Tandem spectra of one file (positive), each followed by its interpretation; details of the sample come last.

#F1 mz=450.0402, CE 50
[236.035, 999]
[135.055, 736] <C7H7N2O+>
[136.076, 151] <C8H10NO+>
[337.103, 133] <C16H14F3N3O2+•>
[205.071, 100]
[106.065, 67] <C7H8N+>
[204.063, 53]
[254.092, 36]
[336.095, 31]
[107.073, 27]
[370.083, 25]
[253.085, 24]
Call: Tentatively Cc1c(OCC(F)(F)F)ccnc1CSc1nc2ccc(OS(=O)(=O)O)cc2[nH]1 or a related isomer (C16H14F3N3O5S2, [M+H]+). Likely class: Benzimidazoles. Estimated probability 0.52.
Candidates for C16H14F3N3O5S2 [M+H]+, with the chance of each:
Cc1c(OCC(F)(F)F)ccnc1CSc1nc2ccc(OS(=O)(=O)O)cc2[nH]1, p=39%
Cc1c(OCC(F)(F)F)ccnc1CSc1nc2c(OS(=O)(=O)O)cccc2[nH]1, p=29%
something else, p=32%

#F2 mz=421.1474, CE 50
[245.115, 999] <C13H18NaO3+>
[119.086, 432] <C9H11+>
[119.010, 174] <C5H4NaO2+>
[323.125, 134]
[295.130, 92] <C17H20NaO3+>
[159.117, 92] <C12H15+>
[81.070, 73] <C6H9+>
[93.070, 69] <C7H9+>
[137.029, 69]
[355.975, 63]
[375.141, 61] <C18H24NaO7+ (loss of CH2O2)>
[217.032, 60] <C6H10NaO7+>
[149.023, 59] <C8H5O3+>
[107.086, 56] <C8H11+>
[121.077, 56]
[91.054, 55] <C7H7+>
[263.080, 55]
[409.797, 54]
[162.923, 54]
[93.878, 54]
[53.002, 52] <C3HO+>
[407.336, 52]
[163.000, 52] <C6H4NaO4+>
[409.827, 52]
[114.066, 51]
[293.735, 49]
[55.054, 45] <C4H7+>
[283.818, 37]
Call: Ion formula probably C19H26NaO9+. Estimated probability 0.86.

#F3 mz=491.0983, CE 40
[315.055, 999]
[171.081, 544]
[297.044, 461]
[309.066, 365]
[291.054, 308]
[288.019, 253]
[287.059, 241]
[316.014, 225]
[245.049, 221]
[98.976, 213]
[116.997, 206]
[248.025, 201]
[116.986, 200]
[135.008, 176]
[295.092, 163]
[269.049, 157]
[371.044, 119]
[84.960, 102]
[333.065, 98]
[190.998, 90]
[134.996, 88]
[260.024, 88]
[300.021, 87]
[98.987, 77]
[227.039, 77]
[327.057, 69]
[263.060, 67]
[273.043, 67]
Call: Losses from the precursor: C8H13NO5 to 288.019. Formula: undetermined. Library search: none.

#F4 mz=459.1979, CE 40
[159.117, 999] <C12H15+>
[89.060, 190] <C4H9O2+>
[61.040, 153]
[141.018, 96] <C6H5O4+>
[283.238, 75]
[389.828, 63]
[109.925, 57]
[295.029, 57]
[205.123, 56] <C13H17O2+>
[253.947, 56]
[238.144, 55] <C13H20NO3+>
[79.930, 54]
[89.046, 54]
[455.321, 53]
[337.718, 53]
[65.912, 52]
[211.063, 51]
[387.286, 51]
[226.912, 49]
[108.933, 47]
[81.891, 29]
[85.968, 29]
Call: Ion formula probably C20H31N2O10+. This scan alone may not settle the call. Estimated probability 0.70.

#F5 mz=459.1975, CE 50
[159.117, 999] <C12H15+>
[61.040, 164]
[117.070, 81] <C9H9+>
[136.075, 77] <C8H10NO+>
[198.833, 71]
[257.935, 70]
[183.081, 70] <C13H11O+>
[87.962, 67]
[106.066, 63] <C7H8N+>
[197.854, 62]
[343.767, 57]
[268.215, 42]
[82.959, 40]
Call: Ion formula probably C20H31N2O10+. This scan alone may not settle the call. Estimated probability 0.70.

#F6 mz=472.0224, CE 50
[188.002, 999] <C6H6NO4S+>
[135.055, 42] <C7H7N2O+>
[392.067, 41]
[236.036, 39]
[313.181, 37]
[186.993, 36]
[156.030, 36]
[240.958, 35]
[220.232, 35]
[405.652, 31]
[392.041, 30]
[386.940, 29]
[298.959, 24]
[119.154, 21]
Call: Ion C16H14F3N3NaO5S2+, likely [M+Na]+ of C16H14F3N3O5S2; structure open. Likely class: Benzimidazoles. Estimated probability 0.84.
Candidates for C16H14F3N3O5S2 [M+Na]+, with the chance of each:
Cc1c(OCC(F)(F)F)ccnc1CSc1nc2c(OS(=O)(=O)O)cccc2[nH]1, p=49%
Cc1c(OCC(F)(F)F)ccnc1CSc1nc2ccc(OS(=O)(=O)O)cc2[nH]1, p=17%
something else, p=34%

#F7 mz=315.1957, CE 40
[187.112, 999] <C13H15O+>
[171.081, 601] <C12H11O+>
[84.960, 331]
[258.009, 258]
[195.910, 182]
[219.012, 157]
[199.112, 130] <C14H15O+>
[246.018, 116]
[213.128, 114] <C15H17O+>
[213.920, 108]
[245.011, 107]
[247.027, 106]
[123.044, 96] <C7H7O2+>
[147.081, 96] <C10H11O+>
[116.986, 91]
[194.911, 87]
[181.065, 86]
[219.905, 85]
[157.065, 82] <C11H9O+>
[276.019, 80]
[145.065, 69] <C10H9O+>
[227.143, 68] <C16H19O+ (loss of C4H8O2)>
[209.132, 67] <C16H17+>
[269.190, 65] <C19H25O+ (loss of CH2O2)>
[131.086, 65] <C10H11+>
[129.070, 61] <C10H9+>
[223.904, 61]
[217.016, 60]
Call: Tentatively CC(C)c1ccc2c(c1)C(=O)CC1C(C)(C(=O)O)CCCC21C or a related isomer (C20H26O3, [M+H]+). Likely class: Prenol lipids. Estimated probability 0.67.
Candidates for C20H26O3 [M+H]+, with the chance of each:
CC(C)c1ccc2c(c1)C(=O)CC1C(C)(C(=O)O)CCCC21C, p=43%
CCc1c(C)ccc2c1C(=O)CC1C(C)(C(=O)O)CCCC21C, p=4%
something else, p=53%

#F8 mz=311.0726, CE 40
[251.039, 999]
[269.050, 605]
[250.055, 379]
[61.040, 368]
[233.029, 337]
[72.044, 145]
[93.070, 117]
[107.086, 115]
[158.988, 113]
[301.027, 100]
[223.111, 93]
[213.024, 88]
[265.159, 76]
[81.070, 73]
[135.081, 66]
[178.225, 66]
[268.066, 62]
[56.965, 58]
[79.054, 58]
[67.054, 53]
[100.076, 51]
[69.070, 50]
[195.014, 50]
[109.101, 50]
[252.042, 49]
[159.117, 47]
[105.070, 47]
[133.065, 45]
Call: Fragments with one fitting formula: 109.101 C8H13+, 107.086 C8H11+, 100.076 C5H10NO+, 93.070 C7H9+, 81.070 C6H9+, 79.054 C6H7+, 72.044 C3H6NO+, 69.070 C5H9+, 67.054 C5H7+. Formula: undetermined. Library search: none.

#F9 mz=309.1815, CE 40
[126.092, 999] <C7H12NO+>
[83.086, 816] <C6H11+>
[166.087, 521] <C9H12NO2+>
[55.055, 516] <C4H7+>
[227.060, 266]
[245.070, 237]
[138.092, 191] <C8H12NO+>
[95.086, 92] <C7H11+>
[84.960, 91]
[105.070, 89] <C8H9+>
[85.029, 89] <C4H5O2+>
[107.086, 82] <C8H11+>
[265.111, 76]
[286.933, 66]
[81.070, 61] <C6H9+>
[162.091, 60] <C10H12NO+>
[199.064, 56]
[219.033, 55]
[224.060, 53]
[224.095, 53]
[245.106, 53]
[56.965, 53]
[145.101, 50] <C11H13+>
[134.012, 49]
[143.086, 47] <C11H11+>
[297.830, 44]
[241.075, 44]
[89.060, 44]
Call: Ion formula probably C16H25N2O4+. The call may need more than this one scan. Estimated probability 0.66.

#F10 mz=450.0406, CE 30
[370.083, 999] <C16H15F3N3O2S+ (loss of SO3)>
[236.035, 284]
[135.056, 140] <C7H7N2O+>
[337.104, 94]
[450.040, 83] <C16H15F3N3O5S2+ (precursor)>
[205.071, 31]
[336.096, 25]
[215.012, 24]
Call: Tentatively Cc1c(OCC(F)(F)F)ccnc1CSc1nc2ccc(OS(=O)(=O)O)cc2[nH]1 or a related isomer (C16H14F3N3O5S2, [M+H]+). Estimated probability 0.51.
Candidates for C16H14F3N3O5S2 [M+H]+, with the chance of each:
Cc1c(OCC(F)(F)F)ccnc1CSc1nc2ccc(OS(=O)(=O)O)cc2[nH]1, p=36%
Cc1c(OCC(F)(F)F)ccnc1CSc1nc2c(OS(=O)(=O)O)cccc2[nH]1, p=21%
something else, p=43%

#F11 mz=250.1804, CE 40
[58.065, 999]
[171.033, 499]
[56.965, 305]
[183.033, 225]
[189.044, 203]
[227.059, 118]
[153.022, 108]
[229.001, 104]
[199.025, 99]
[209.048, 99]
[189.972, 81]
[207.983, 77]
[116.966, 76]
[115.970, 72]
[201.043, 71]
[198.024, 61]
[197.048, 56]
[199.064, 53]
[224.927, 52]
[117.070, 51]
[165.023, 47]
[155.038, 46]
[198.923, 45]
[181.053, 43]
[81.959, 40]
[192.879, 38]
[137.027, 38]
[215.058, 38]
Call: Ion C15H24NO2+, likely [M+H]+ of C15H23NO2; structure open. Some main peaks are unassigned, so the spectrum may be mixed.

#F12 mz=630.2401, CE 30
[278.175, 999] <C16H24NO3+>
[86.096, 61] <C5H12N+>
[146.060, 20]
Call: Ion formula probably C28H40NO15+. Estimated probability 0.61.

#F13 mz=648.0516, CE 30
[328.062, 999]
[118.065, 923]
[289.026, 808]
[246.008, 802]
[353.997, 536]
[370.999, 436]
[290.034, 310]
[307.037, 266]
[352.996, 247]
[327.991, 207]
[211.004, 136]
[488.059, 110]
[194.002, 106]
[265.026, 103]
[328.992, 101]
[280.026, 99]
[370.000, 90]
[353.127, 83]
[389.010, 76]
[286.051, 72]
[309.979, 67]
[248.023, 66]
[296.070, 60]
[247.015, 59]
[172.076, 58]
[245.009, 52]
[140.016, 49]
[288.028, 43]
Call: Fragments with one fitting formula: 172.076 C11H10NO+, 118.065 C8H8N+. Formula candidates: C15H28N3O19P2S+ 0.29. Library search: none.

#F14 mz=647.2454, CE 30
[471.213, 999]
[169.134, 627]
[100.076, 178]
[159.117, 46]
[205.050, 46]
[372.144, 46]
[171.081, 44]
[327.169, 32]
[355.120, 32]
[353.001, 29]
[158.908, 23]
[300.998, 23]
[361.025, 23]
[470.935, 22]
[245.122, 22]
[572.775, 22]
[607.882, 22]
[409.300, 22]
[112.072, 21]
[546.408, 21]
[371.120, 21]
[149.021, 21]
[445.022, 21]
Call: Losses from the precursor: C6H8O6 to 471.213. Fragments with one fitting formula: 169.134 C9H17N2O+, 100.076 C5H10NO+. Formula: undetermined. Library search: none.

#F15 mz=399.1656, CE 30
[159.117, 999] <C12H15+>
[223.131, 210]
[199.112, 134] <C14H15O+>
[111.044, 120] <C6H7O2+>
[209.026, 99]
[213.044, 87]
[335.013, 87]
[141.018, 87] <C6H5O4+>
[361.981, 77]
[85.029, 74] <C4H5O2+>
[241.075, 74]
[225.057, 70]
[278.088, 69]
[201.991, 68]
[399.166, 68] <C19H27O9+ (precursor)>
[271.862, 66]
[305.232, 64]
[285.192, 64]
[303.091, 63]
[238.200, 63]
[189.214, 62]
[53.910, 61]
[288.079, 44]
[66.916, 35]
Call: Ion C19H27O9+, likely [M+H]+ of C19H26O9; structure open. This scan alone may not settle the call. Estimated probability 0.92.

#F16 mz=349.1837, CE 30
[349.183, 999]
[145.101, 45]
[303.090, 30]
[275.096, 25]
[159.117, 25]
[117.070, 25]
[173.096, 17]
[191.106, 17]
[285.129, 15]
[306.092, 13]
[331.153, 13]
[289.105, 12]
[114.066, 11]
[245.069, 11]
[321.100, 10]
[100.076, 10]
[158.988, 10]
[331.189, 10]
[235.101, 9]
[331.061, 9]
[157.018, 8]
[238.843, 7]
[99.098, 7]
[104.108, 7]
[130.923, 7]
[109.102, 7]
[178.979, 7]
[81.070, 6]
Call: Composition C14H30NaO8+; not identified further. This ion alone may not settle the call.

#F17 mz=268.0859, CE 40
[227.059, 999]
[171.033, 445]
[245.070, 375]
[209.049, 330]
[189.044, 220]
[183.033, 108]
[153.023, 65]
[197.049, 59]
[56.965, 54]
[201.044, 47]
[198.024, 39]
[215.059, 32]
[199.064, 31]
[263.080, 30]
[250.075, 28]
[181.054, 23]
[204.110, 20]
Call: Likely calcium adduct ion: CaC11H18NO4+. This scan alone may not settle the call. Estimated probability 0.81.

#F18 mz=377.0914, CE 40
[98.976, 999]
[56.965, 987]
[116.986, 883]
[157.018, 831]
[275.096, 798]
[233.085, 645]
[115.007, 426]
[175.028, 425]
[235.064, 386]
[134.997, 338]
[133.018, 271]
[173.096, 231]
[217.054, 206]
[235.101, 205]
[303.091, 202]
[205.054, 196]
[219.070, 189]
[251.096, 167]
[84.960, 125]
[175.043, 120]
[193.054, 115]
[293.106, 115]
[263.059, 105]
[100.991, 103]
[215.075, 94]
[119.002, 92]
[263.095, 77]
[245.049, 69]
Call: Likely calcium adduct ion: CaC17H21O7+. This scan alone may not settle the call. Estimated probability 0.77.

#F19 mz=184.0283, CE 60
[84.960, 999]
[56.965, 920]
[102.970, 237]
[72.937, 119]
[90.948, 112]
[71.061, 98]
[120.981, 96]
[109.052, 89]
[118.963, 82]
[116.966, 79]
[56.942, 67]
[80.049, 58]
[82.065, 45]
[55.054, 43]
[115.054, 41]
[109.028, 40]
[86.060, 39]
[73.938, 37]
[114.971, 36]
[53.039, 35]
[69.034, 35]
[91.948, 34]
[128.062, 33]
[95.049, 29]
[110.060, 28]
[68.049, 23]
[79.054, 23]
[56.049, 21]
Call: Likely inorganic or metal-containing ion. Estimated probability 0.80.

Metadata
Organism listed for the study: Homo sapiens
Study: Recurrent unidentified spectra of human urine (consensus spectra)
